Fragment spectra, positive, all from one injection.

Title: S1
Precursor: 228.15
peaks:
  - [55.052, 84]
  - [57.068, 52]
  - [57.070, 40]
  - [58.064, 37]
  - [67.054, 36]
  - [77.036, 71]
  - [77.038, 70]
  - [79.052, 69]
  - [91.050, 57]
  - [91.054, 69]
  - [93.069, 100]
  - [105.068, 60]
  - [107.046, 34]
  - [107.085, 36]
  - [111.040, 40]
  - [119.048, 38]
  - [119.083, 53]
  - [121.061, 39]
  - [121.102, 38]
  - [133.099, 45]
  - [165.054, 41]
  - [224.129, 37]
Small ions: 121.102 C9H13+, 107.085 C8H11+, 67.054 C5H7+, 57.070 C4H9+. Observed at 811 s.

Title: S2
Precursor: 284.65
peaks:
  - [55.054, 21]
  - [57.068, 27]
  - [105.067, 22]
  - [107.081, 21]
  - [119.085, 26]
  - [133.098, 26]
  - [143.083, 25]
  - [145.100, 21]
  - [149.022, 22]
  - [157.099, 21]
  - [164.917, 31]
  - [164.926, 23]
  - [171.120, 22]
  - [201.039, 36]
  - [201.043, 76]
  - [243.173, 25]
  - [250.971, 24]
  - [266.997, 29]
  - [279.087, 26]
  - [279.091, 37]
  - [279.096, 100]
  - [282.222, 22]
Small ions: 55.054 C4H7+. Observed at 811 s.

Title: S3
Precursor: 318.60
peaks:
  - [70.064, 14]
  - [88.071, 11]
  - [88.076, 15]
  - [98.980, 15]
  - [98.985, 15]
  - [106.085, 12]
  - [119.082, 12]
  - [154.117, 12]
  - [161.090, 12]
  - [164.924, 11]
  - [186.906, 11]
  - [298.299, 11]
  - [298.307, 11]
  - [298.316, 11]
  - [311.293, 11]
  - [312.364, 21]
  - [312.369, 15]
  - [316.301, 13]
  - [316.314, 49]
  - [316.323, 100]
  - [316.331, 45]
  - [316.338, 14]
No annotation. Observed at 811 s.

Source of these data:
Species named by the depositors: Water
Study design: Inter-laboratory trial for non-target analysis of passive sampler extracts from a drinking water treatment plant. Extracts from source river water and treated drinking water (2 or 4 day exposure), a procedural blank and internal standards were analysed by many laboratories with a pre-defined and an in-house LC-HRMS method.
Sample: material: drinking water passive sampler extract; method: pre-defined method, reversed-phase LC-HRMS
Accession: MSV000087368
